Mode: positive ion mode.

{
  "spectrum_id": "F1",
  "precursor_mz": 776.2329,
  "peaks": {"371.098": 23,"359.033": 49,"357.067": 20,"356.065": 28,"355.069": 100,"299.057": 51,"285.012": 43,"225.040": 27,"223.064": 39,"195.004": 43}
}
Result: Reads as siloxane background ion. (p = 0.95). Retention 543 s.

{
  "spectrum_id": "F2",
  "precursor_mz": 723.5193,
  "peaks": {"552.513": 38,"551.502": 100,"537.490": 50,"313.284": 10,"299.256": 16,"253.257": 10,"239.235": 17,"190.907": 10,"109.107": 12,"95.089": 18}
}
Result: Ion formula probably C38H76O10P+. Retention 507 s.

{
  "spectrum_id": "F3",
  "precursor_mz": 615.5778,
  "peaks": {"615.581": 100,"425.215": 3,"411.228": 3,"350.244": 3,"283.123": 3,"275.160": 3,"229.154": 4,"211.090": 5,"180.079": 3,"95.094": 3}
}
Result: The ion is C38H76N2NaO2+. This ion alone may not settle the call. Retention 574 s.

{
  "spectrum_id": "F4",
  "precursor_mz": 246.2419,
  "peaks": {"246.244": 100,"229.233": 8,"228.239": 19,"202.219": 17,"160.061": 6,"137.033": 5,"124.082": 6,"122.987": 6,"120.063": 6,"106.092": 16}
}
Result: Ion formula probably C14H32NO2+. This scan alone may not settle the call. Retention 256 s.

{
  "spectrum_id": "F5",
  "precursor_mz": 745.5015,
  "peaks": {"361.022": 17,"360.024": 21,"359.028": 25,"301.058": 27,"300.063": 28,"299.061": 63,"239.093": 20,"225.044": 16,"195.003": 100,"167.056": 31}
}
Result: Ion formula probably C38H75NaO10P+. This scan alone may not settle the call. Retention 541 s.

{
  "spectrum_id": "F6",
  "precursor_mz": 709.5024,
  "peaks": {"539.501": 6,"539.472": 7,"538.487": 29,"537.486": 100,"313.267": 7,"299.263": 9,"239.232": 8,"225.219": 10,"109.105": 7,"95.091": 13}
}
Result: Likely formula C37H73O10P ([M+H]+, ion C37H74O10P+). Class: Glycerophospholipids. (p = 0.75). Retention 504 s.

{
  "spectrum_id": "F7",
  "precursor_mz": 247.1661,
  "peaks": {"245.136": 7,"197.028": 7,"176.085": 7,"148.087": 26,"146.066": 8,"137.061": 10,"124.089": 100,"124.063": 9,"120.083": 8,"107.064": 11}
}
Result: Ion formula probably C12H19N6+. This scan alone may not settle the call. (p = 0.86). Retention 730 s.

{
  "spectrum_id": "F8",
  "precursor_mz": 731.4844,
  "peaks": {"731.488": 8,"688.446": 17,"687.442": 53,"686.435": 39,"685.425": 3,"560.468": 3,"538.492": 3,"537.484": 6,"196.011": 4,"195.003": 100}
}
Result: The ion is C37H73NaO10P+. This scan alone may not settle the call. Much of the strong signal is not assigned to this ion. Retention 614 s.

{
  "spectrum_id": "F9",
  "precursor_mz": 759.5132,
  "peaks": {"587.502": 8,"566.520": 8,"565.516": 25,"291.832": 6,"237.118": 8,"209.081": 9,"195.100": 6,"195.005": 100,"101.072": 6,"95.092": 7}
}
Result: Likely formula C39H77O10P ([M+Na]+, ion C39H77NaO10P+). Class: Glycerophospholipids. (p = 0.75). Retention 635 s.

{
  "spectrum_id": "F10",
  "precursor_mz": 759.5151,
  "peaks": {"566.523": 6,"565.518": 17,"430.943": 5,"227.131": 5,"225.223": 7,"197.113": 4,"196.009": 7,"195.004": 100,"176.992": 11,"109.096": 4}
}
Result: Likely formula C39H77O10P ([M+Na]+, ion C39H77NaO10P+). Class: Glycerophospholipids. (p = 0.80). Retention 526 s.

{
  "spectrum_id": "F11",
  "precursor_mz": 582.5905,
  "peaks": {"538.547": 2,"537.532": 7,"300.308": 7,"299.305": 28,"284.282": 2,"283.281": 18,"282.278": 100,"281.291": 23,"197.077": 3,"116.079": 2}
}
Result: [M+NH4]+ of C36H72N2O2; probably N-[2-(hexadecanoylamino)ethyl]octadecanamide, CCCCCCCCCCCCCCCCCC(=O)NCCNC(=O)CCCCCCCCCCCCCCC or a near isomer. (p = 0.70). Retention 625 s.
Possible structures for C36H72N2O2 [M+NH4]+ (probability): N-[2-(hexadecanoylamino)ethyl]octadecanamide, CCCCCCCCCCCCCCCCCC(=O)NCCNC(=O)CCCCCCCCCCCCCCC (70%); other (30%)

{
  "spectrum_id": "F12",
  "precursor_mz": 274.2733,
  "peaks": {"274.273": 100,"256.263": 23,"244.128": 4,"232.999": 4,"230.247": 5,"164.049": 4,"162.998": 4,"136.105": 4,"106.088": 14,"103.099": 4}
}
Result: Neutral losses: H2O to 256.263. The ion is C16H36NO2+. Retention 296 s.

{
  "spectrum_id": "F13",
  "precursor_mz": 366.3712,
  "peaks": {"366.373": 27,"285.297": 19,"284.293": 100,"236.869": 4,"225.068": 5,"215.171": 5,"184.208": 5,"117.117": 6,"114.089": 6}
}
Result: Likely formula C24H47NO ([M+H]+, ion C24H48NO+). This scan alone may not settle the call. (p = 0.84). Retention 527 s.
Possible structures for C24H47NO [M+H]+ (probability): N-cyclohexyloctadecanamide, CCCCCCCCCCCCCCCCCC(=O)NC1CCCCC1 (23%); other (77%)

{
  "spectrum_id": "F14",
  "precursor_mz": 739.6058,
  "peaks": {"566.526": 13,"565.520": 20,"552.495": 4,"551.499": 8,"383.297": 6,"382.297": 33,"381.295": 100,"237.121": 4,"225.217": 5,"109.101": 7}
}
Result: Ion formula probably C42H84NaO8+. This scan alone may not settle the call. (p = 0.85). Retention 473 s.

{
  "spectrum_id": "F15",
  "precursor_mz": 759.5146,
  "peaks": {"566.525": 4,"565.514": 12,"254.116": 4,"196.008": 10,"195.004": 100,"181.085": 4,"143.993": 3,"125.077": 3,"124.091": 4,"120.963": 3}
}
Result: Ion formula probably C39H77NaO10P+. Retention 596 s.

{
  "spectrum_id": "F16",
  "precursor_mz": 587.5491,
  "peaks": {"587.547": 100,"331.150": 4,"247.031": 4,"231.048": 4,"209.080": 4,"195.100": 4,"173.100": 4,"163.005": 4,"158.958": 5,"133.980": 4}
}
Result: The ion is C36H72N2NaO2+. This ion alone may not settle the call. Retention 683 s.

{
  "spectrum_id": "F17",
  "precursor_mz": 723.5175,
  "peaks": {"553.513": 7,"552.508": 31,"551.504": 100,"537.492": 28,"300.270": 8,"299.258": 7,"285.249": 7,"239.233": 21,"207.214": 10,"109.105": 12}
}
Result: Likely formula C38H75O10P ([M+H]+, ion C38H76O10P+). This scan alone may not settle the call. (p = 0.83). Retention 474 s.

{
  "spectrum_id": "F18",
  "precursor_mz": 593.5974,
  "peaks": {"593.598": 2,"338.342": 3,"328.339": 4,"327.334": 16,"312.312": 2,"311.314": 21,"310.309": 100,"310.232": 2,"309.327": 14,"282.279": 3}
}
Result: [M+H]+ of C38H76N2O2; probably CCCCCCCCCCCCCCCCCC(=O)NCCNC(=O)CCCCCCCCCCCCCCCCC or a near isomer. Class: Fatty Acyls. (p = 0.75). Retention 577 s.
Possible structures for C38H76N2O2 [M+H]+ (probability): CCCCCCCCCCCCCCCCCC(=O)NCCNC(=O)CCCCCCCCCCCCCCCCC (75%); other (25%)

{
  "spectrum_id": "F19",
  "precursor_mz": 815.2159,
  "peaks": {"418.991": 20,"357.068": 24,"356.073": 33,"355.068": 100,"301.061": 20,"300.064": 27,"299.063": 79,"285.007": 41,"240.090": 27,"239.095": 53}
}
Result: Reads as siloxane background ion. (p = 0.95). Retention 566 s.

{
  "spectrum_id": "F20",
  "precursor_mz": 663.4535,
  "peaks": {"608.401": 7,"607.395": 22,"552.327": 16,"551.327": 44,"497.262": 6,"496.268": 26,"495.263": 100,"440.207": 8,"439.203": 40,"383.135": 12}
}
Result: Neutral losses: C4H8 to 607.395. The ion is C42H64O4P+. This scan alone may not settle the call. Retention 614 s.

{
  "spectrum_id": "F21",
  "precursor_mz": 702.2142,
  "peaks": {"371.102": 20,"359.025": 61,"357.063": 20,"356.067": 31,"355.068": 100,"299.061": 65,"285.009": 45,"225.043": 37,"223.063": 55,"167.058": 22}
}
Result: Reads as siloxane background ion. (p = 0.95). Retention 518 s.

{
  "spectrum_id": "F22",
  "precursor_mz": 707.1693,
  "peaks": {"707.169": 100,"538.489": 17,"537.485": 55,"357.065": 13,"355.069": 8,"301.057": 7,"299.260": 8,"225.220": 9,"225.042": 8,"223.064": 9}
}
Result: Reads as siloxane background ion. This scan alone may not settle the call. (p = 0.93). Retention 517 s.

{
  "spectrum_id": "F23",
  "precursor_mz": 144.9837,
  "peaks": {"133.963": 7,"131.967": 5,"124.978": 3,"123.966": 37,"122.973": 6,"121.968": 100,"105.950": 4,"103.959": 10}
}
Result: Ion formula probably C5H2N2NaS+. This spectrum alone may not be enough to confirm it. Much of the strong signal is not assigned to this ion. Retention 730 s.

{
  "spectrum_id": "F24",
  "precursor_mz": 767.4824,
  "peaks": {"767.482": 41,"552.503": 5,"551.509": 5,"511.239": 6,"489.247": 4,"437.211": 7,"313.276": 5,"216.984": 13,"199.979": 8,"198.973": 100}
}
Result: Ion formula probably C40H73NaO10P+. This scan alone may not settle the call. Retention 728 s.

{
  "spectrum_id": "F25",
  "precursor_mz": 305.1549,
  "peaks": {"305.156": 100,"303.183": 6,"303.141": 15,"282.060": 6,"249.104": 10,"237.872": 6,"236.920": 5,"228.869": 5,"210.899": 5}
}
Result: Ion formula probably C16H22ClN4+. Retention 728 s.

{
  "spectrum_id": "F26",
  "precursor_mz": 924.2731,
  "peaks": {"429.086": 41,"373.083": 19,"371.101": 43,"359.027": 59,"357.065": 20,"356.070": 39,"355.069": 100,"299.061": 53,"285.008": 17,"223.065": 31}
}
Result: Reads as siloxane background ion. (p = 0.95). Retention 591 s.

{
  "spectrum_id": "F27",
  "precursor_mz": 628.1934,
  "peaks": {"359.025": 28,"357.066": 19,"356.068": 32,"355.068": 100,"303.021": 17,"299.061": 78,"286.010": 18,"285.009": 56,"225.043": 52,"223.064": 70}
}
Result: Reads as siloxane background ion. (p = 0.95). Retention 492 s.

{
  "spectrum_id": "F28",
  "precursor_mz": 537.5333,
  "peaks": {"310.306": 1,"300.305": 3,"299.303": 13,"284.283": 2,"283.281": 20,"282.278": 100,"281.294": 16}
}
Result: [M+H]+ of C34H68N2O2; a weak lead is N-[2-(hexadecanoylamino)ethyl]hexadecanamide, CCCCCCCCCCCCCCCC(=O)NCCNC(=O)CCCCCCCCCCCCCCC or something close to it. (p = 0.68). Retention 626 s.
Possible structures for C34H68N2O2 [M+H]+ (probability): N-[2-(hexadecanoylamino)ethyl]hexadecanamide, CCCCCCCCCCCCCCCC(=O)NCCNC(=O)CCCCCCCCCCCCCCC (68%); other (32%)

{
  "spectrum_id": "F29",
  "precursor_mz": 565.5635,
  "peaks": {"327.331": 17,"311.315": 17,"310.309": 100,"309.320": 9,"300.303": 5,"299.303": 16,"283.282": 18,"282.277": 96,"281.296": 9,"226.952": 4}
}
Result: [M+H]+ of C36H72N2O2; probably N-[2-(hexadecanoylamino)ethyl]octadecanamide, CCCCCCCCCCCCCCCCCC(=O)NCCNC(=O)CCCCCCCCCCCCCCC or a near isomer. Class: Fatty Acyls. This scan alone may not settle the call. (p = 0.73). Retention 689 s.
Possible structures for C36H72N2O2 [M+H]+ (probability): N-[2-(hexadecanoylamino)ethyl]octadecanamide, CCCCCCCCCCCCCCCCCC(=O)NCCNC(=O)CCCCCCCCCCCCCCC (73%); other (27%)

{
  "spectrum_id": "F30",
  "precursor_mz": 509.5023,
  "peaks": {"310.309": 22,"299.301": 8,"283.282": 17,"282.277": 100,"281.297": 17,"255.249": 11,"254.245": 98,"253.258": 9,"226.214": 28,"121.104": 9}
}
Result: The ion is C32H65N2O2+. This scan alone may not settle the call. Retention 581 s.

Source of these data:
Acquired on: maXis
Study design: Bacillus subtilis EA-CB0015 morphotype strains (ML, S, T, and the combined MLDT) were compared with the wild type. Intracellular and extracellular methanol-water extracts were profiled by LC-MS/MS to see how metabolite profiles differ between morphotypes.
Run details: run type: blank
Title: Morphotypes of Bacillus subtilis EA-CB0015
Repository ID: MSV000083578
